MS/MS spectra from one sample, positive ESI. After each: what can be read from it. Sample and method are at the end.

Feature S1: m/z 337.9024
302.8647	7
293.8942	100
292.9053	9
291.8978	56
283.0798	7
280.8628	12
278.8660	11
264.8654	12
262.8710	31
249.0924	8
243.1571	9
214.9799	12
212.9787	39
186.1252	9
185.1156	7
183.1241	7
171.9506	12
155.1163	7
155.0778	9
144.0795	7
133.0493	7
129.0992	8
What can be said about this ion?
Ion formula C9H10Br2NO3+; adduct and structure open. Observed at 1.2 min.

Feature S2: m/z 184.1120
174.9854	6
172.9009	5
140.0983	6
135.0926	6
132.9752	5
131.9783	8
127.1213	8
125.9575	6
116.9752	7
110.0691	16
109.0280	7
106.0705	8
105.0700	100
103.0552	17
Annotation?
Formula candidates: C13H14N+ (score 0.10, explains 22%). Small ions: 105.0700 C8H9+. Observed at 1.4 min.

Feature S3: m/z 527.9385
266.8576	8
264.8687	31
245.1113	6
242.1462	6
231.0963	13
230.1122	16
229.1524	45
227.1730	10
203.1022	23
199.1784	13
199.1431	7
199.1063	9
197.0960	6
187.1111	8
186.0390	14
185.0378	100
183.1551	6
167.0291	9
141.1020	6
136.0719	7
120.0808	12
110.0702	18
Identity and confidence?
Small ions: 141.1020 C7H13N2O+, 120.0808 C8H10N+. Observed at 2.6 min.

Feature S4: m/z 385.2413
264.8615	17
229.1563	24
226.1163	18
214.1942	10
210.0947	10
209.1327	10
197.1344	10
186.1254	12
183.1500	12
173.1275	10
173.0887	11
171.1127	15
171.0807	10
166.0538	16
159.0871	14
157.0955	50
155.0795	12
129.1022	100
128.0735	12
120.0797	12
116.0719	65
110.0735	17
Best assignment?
Small ions: 171.1127 C8H15N2O2+, 129.1022 C6H13N2O+. Observed at 2.9 min.

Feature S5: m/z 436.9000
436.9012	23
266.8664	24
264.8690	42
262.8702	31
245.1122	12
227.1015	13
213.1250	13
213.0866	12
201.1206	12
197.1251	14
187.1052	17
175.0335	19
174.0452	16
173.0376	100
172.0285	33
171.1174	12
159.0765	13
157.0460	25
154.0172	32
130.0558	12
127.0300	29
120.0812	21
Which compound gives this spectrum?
Small ions: 171.1174 C13H15+, 159.0765 C6H11N2O3+, 120.0812 C8H10N+. Observed at 3.0 min.

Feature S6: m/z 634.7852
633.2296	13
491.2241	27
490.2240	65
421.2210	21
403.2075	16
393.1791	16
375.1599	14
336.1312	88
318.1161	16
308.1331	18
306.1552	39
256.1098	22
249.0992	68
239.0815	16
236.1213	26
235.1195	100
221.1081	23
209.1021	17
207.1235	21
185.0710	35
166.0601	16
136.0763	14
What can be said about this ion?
Small ions: 136.0763 C8H10NO+. Observed at 3.1 min.

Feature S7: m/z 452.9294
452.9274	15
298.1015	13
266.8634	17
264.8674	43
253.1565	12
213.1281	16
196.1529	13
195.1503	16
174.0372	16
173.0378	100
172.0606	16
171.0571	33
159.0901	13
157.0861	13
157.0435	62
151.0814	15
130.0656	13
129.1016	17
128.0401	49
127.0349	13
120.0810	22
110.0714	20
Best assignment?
Small ions: 157.0861 C8H13O3+, 130.0656 C9H8N+, 120.0810 C8H10N+, 110.0714 C5H8N3+. Observed at 3.2 min.

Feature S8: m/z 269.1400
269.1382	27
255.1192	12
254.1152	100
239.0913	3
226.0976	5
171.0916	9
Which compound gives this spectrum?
Ion formula probably C15H17N4O+. Observed at 3.3 min.

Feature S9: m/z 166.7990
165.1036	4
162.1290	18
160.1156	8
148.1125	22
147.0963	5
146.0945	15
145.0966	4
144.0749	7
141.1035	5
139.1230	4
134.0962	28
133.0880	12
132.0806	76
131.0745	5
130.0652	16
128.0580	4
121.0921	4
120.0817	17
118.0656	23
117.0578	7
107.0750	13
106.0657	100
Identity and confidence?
No annotation. Observed at 4.0 min.

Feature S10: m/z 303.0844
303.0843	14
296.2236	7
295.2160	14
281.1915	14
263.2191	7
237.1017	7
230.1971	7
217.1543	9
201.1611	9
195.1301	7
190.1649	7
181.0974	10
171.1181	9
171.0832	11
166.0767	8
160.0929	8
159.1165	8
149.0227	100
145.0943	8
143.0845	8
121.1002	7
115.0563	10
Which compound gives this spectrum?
Ion formula probably C14H16NaO6+. Observed at 4.7 min.
Peak formulas, by exact mass: 149.0227 C8H5O3+ | 303.0843 precursor

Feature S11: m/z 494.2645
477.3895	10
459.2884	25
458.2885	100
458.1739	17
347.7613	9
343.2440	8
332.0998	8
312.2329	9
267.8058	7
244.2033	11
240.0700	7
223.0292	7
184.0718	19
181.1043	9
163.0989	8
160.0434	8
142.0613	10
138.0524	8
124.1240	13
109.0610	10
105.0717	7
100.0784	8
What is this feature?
Mass differences fit HCl to 458.2885. Small ions: 142.0613 C5H8N3O2+. Observed at 5.2 min.

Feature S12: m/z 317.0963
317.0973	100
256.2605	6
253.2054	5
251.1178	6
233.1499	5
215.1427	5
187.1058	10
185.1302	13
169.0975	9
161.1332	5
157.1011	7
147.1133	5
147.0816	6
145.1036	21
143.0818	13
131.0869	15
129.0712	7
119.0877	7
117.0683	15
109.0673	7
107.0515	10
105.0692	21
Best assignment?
Small ions: 157.1011 C12H13+, 147.1133 C6H15N2O2+, 143.0818 C6H11N2O2+. Observed at 5.4 min.

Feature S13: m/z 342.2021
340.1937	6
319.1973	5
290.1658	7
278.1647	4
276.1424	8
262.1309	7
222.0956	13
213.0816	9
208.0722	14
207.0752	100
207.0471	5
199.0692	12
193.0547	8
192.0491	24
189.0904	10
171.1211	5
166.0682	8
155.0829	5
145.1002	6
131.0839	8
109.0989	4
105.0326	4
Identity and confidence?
Ion formula probably C16H28N3O5+. The call may need more than this one scan. Some main peaks are unassigned, so the spectrum may be mixed. Observed at 6.1 min.

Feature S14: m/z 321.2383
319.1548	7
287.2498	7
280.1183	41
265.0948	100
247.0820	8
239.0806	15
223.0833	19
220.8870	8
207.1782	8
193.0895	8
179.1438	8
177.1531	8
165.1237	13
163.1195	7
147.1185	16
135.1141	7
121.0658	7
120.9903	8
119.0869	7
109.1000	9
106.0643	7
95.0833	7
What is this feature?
Small ions: 165.1237 C6H17N2O3+. Observed at 6.8 min.

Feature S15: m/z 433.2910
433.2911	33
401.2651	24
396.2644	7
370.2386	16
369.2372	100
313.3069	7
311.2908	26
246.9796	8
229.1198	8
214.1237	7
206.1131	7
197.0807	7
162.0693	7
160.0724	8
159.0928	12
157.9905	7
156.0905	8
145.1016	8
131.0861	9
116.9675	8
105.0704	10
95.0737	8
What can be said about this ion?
Mass differences fit CH4O to 401.2651. Small ions: 145.1016 C11H13+, 131.0861 C10H11+, 105.0704 C8H9+. Observed at 7.0 min.

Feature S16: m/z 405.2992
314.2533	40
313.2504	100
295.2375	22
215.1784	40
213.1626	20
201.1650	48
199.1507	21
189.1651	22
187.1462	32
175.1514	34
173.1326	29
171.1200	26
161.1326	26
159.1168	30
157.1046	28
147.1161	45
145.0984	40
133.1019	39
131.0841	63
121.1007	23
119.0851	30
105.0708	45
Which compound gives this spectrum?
Small ions: 173.1326 C13H17+, 161.1326 C12H17+, 159.1168 C12H15+, 133.1019 C10H13+, 121.1007 C9H13+, 119.0851 C9H11+. Observed at 7.1 min.

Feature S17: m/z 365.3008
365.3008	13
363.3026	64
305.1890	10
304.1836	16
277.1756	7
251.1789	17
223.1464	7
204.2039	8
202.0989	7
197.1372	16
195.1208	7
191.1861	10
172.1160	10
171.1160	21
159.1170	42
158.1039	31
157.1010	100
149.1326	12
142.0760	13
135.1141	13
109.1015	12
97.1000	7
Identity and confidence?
Small ions: 159.1170 C12H15+, 157.1010 C12H13+, 149.1326 C11H17+, 109.1015 C8H13+. Observed at 7.8 min.

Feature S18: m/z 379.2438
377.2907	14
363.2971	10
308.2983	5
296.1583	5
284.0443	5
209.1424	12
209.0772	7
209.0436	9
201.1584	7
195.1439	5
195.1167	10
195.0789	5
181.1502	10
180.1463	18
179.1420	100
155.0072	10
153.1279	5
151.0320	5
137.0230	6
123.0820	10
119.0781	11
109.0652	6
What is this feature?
Small ions: 153.1279 C10H17O+, 109.0652 C7H9O+. Observed at 7.9 min.

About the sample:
Source given for the study: Coral
MS platform: Q Exactive
Study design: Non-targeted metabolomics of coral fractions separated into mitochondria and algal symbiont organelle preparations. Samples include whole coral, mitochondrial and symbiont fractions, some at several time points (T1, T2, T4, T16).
Dataset: Coral Organelles
